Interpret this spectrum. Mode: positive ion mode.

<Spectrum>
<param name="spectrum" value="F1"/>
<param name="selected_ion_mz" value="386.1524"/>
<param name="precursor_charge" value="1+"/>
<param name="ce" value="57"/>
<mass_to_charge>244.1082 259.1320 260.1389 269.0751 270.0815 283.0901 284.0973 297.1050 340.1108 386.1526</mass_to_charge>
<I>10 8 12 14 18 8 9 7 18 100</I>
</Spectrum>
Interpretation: Neutral losses: C2H6O to 340.1108. Formula: undetermined. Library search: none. Eluted at 0.4 min.

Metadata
Mass spectrometer: Thermo Q Exactive HF hybrid Orbitrap
Preparation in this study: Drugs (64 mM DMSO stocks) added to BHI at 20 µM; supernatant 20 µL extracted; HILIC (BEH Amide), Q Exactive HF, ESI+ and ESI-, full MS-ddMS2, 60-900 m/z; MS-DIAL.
Medium: Brain Heart Infusion
Run type: medium control
Dose: 20 µM
Material: bacterial growth medium
Treatment: Loratadine
Project: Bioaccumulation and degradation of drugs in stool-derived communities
